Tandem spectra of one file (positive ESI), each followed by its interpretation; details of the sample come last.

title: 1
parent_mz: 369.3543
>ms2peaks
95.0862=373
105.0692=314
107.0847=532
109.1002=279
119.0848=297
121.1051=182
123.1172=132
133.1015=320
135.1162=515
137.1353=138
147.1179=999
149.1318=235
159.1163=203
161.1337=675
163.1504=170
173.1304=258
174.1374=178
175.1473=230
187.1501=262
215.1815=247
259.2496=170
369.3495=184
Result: Ion formula C27H45+; adduct and structure open. Observed at 10.6 min.

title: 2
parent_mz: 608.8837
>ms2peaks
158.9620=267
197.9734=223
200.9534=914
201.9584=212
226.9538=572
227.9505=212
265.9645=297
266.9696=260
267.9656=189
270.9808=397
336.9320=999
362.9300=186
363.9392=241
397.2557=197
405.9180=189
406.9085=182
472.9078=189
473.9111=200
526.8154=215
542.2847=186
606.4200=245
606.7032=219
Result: Likely inorganic or metal-containing ion. Observed at 10.7 min.

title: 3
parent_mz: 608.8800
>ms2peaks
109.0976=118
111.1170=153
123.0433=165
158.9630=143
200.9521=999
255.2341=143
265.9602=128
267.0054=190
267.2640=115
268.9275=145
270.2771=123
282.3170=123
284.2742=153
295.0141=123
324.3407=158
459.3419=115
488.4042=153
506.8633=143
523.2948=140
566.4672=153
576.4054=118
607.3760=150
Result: Unknown. Observed at 10.8 min.

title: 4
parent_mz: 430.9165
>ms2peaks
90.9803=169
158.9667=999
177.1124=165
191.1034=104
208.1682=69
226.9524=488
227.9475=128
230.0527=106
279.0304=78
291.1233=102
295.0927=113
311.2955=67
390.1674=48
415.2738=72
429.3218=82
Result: Likely inorganic or metal-containing ion. Observed at 10.8 min.

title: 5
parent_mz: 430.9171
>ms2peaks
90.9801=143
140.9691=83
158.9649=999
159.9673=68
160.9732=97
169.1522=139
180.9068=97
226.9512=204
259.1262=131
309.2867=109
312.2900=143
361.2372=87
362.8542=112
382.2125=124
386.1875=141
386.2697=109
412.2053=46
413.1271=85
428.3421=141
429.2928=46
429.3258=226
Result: Likely inorganic or metal-containing ion. A better scan would help confirm this. Observed at 10.8 min.

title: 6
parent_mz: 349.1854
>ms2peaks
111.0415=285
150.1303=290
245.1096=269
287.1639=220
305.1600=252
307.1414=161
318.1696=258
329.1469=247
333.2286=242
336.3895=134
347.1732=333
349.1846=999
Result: Ion formula probably C14H30NaO8+. Some main peaks are unassigned, so the spectrum may be mixed. Observed at 10.8 min.

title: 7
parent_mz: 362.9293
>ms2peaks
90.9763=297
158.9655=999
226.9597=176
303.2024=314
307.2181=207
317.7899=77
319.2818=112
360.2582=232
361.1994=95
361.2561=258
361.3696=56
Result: Likely inorganic or metal-containing ion. A better scan would help confirm this. Observed at 10.9 min.

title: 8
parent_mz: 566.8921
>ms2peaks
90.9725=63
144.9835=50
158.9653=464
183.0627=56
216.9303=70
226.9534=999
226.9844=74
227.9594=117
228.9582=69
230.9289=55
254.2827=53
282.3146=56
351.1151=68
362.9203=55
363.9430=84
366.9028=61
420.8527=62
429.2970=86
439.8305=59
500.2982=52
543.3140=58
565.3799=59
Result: Likely salt cluster ion: C8O8F12Na5+. A better scan would help confirm this. Observed at 10.9 min.

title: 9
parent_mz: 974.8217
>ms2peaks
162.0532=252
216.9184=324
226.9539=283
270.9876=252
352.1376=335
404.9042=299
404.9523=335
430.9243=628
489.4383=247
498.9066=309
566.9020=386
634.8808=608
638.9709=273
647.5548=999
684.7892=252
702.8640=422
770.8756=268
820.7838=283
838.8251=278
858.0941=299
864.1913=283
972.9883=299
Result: Ion formula probably C63H108NO6+. Some main peaks are unassigned, so the spectrum may be mixed. Observed at 10.9 min.

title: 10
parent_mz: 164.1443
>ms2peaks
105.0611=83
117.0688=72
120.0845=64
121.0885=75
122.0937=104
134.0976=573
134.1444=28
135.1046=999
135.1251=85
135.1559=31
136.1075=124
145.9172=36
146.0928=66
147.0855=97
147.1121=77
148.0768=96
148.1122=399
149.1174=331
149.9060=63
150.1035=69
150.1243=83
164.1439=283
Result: Ion C11H18N+, likely [M+H]+ of C11H17N; structure open. A better scan would help confirm this. Observed at 11.0 min.

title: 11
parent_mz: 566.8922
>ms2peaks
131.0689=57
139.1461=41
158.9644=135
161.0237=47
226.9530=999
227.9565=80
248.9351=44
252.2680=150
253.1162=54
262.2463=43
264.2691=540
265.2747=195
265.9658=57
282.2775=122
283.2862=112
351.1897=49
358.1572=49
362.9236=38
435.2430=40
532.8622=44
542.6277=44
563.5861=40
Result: Likely salt cluster ion: C8O8F12Na5+. A better scan would help confirm this. Observed at 11.1 min.

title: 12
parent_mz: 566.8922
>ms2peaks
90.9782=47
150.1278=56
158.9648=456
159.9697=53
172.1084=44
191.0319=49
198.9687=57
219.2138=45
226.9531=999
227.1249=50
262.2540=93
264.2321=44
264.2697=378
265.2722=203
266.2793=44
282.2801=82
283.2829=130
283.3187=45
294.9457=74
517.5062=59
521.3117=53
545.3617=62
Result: Likely salt cluster ion: C8O8F12Na5+. A better scan would help confirm this. Observed at 11.1 min.

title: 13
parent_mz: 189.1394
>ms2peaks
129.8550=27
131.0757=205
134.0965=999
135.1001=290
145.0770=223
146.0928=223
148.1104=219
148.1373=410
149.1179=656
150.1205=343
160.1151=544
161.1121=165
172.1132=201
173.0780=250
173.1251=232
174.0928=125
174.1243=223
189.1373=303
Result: Mass differences fit NH3 to 172.1132. Ion formula C12H17N2+; adduct and structure open. A better scan would help confirm this. Some main peaks are unassigned, so the spectrum may be mixed. Observed at 11.1 min.

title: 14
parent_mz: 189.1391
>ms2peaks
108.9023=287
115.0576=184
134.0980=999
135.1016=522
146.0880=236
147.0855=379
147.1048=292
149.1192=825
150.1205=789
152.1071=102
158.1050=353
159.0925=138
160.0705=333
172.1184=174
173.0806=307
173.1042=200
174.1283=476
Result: Ion formula C12H17N2+; adduct and structure open. A better scan would help confirm this. Some main peaks are unassigned, so the spectrum may be mixed. Observed at 11.1 min.

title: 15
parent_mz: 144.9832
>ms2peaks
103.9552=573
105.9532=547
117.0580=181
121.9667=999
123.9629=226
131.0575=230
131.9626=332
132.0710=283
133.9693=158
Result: Likely inorganic or metal-containing ion. Observed at 11.2 min.

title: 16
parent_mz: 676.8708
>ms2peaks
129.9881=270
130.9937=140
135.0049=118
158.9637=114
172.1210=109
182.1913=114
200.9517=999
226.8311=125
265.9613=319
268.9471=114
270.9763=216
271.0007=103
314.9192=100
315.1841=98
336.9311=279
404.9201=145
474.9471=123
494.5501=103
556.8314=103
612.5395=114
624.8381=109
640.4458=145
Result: Likely inorganic or metal-containing ion. Observed at 11.2 min.

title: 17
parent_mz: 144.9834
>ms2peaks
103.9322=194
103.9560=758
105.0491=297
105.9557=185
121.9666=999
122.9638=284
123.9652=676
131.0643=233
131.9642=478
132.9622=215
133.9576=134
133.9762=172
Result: Likely inorganic or metal-containing ion. Observed at 11.2 min.

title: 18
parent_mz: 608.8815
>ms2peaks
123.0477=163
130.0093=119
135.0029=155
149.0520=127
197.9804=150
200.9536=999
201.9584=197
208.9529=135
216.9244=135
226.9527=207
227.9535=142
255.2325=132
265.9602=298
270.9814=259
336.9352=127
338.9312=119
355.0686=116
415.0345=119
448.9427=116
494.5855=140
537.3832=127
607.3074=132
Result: Likely inorganic or metal-containing ion. Observed at 11.2 min.

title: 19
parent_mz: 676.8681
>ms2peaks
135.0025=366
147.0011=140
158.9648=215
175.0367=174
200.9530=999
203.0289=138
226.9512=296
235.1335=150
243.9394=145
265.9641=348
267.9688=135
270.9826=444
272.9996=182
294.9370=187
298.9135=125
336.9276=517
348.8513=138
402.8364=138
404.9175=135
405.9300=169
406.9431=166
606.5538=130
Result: Likely inorganic or metal-containing ion. Observed at 11.3 min.

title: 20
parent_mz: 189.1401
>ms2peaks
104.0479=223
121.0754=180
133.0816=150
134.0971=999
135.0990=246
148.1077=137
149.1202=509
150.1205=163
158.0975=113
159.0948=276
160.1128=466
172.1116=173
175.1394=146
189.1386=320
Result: Mass differences fit CH5N to 158.0975. Ion C12H17N2+, likely [M+H]+ of C12H16N2; structure open. A better scan would help confirm this. Observed at 11.4 min.

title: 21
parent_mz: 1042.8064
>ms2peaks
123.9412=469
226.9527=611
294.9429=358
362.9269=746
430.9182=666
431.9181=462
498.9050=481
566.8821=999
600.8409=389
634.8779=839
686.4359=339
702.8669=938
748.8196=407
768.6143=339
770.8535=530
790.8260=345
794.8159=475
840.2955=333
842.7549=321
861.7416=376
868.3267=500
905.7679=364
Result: Ion formula probably C64H109NNaO8+. This ion alone may not settle the call. Some main peaks are unassigned, so the spectrum may be mixed. Observed at 11.4 min.

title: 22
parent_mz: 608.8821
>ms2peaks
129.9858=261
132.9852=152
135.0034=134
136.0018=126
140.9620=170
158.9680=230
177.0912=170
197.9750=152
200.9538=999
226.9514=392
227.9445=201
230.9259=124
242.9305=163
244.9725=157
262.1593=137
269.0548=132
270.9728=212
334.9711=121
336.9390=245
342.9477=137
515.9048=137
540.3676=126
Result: Likely inorganic or metal-containing ion. Observed at 11.5 min.

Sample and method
Sample origin: Homo sapiens
Instrument: maXis
Preparation in this study: Mucus samples analysed by UPLC-MS/MS on a maXis QTOF instrument.
This injection: material: sinus mucus
Title: CF sinusitis samples
